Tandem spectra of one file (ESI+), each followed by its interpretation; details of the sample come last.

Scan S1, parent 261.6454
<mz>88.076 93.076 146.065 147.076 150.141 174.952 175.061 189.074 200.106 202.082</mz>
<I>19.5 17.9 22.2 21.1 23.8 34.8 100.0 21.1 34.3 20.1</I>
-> Formula: undetermined. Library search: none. Observed at 457 s.

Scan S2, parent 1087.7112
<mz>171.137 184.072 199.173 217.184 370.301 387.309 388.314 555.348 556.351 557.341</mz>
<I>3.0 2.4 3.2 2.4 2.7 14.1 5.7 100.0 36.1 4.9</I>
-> Composition C56H104NaO18+; not identified further. Another ion of the same compound would help confirm this. Some main peaks are unassigned, so the spectrum may be mixed. Observed at 489 s.

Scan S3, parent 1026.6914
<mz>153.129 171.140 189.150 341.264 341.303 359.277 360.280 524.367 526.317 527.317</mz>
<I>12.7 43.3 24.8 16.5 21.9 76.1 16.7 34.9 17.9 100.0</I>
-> Ion formula probably C52H100NO18+. Another ion of the same compound would help confirm this. Some main peaks are unassigned, so the spectrum may be mixed. Observed at 445 s.

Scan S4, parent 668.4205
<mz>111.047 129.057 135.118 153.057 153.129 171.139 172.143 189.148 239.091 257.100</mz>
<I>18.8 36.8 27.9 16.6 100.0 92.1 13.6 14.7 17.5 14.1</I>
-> Ion formula probably C32H62NO13+. A better scan would help confirm this. (p = 0.73). Observed at 414 s.
Chance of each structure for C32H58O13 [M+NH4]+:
- Rha-Rha-C10-C10, CCCCCCCC(CC(=O)O)OC(=O)CC(CCCCCCC)OC1OC(C)C(O)C(O)C1OC1OC(C)C(O)C(O)C1O: 24%
- CCCCCCCC(CC(=O)O)OC(=O)CC(CCCCCCC)OC1OC(C)C(O)C(OC2OC(C)C(O)C(O)C2O)C1O: 7%
- other: 69%

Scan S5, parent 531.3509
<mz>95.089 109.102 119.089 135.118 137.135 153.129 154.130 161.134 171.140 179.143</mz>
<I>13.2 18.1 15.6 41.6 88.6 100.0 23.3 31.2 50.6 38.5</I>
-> Composition C28H51O9+; not identified further. A better scan would help confirm this. Some main peaks are unassigned, so the spectrum may be mixed. Observed at 469 s.

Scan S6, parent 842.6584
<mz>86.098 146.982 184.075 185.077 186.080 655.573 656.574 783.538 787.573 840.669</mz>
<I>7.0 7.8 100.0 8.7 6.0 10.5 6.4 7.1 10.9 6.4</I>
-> Ion C48H93NO8P+, likely [M+H]+ of C48H92NO8P; structure open. Likely class: Glycerophospholipids. (p = 0.75). Observed at 590 s.

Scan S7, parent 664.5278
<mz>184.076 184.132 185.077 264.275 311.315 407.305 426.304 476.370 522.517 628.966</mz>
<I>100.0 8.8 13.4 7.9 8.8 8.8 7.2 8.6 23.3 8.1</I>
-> Probably PC O-28:0, C36H74NO7P, as [M+H]+. A better scan would help confirm this. (p = 0.86). Observed at 555 s.

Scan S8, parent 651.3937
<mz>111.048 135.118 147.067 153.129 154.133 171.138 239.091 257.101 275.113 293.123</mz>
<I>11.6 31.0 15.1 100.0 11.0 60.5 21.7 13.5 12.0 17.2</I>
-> Composition C32H59O13+; not identified further. Another ion of the same compound would help confirm this. Observed at 414 s.

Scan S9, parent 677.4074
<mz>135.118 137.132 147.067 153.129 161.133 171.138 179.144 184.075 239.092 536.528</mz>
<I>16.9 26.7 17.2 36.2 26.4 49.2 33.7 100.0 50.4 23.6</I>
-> Fragments with one fitting formula: 161.133 C12H17+, 147.067 C7H7N4+, 135.118 C10H15+. Formula: undetermined. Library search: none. Observed at 438 s.

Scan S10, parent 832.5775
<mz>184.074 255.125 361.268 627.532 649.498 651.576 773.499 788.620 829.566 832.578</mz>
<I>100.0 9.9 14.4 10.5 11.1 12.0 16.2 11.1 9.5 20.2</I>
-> Ion formula probably C46H84NNaO8P+. Likely class: Glycerophospholipids. A better scan would help confirm this. (p = 0.74). Observed at 756 s.

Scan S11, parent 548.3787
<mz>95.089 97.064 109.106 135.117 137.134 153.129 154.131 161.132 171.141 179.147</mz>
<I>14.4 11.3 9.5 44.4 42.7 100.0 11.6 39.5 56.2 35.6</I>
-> Ion C28H54NO9+, likely [M+NH4]+ of C28H50O9; structure open. Some main peaks are unassigned, so the spectrum may be mixed. Observed at 470 s.

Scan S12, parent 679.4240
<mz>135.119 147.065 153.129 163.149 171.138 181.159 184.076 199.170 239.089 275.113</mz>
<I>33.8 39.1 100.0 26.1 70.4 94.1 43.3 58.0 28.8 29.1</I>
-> Fragments with one fitting formula: 163.149 C12H19+, 153.129 C10H17O+. Formula: undetermined. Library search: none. Observed at 455 s.

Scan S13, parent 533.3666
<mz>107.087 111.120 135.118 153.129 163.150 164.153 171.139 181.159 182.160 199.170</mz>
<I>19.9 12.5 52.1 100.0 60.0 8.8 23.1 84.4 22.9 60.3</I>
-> [M+H]+ of C28H52O9; a weak lead is CCCCCCCCCC(CC(=O)OC(CCCCCCC)CC(=O)O)OC1OC(C)C(O)C(O)C1O or something close to it. Likely class: Fatty Acyls. (p = 0.52). Observed at 489 s.
Chance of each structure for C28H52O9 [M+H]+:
- CCCCCCCCCC(CC(=O)OC(CCCCCCC)CC(=O)O)OC1OC(C)C(O)C(O)C1O: 26%
- CCCCCCCCCC(CC(=O)O)OC(=O)CC(CCCCCCC)OC1OC(C)C(O)C(O)C1O: 18%
- other: 56%

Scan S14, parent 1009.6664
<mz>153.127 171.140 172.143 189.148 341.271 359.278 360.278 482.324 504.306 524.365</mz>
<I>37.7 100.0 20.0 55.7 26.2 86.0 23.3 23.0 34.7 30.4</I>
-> Ion formula probably C52H97O18+. A better scan would help confirm this. Observed at 446 s.

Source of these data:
Species: Homo sapiens
Mass spectrometer: maXis
Preparation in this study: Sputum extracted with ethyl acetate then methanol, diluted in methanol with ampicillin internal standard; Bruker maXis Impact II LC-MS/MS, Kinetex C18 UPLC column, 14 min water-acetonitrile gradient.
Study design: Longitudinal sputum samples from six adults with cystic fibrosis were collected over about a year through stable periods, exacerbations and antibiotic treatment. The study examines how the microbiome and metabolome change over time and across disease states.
Sample: method: Bruker maXis Impact II, C18 reversed-phase LC-MS/MS; extract: ethyl acetate and methanol; clinical group: cystic fibrosis; material: sputum
Data set: Longitudinal CF Sputum Samples
Accession: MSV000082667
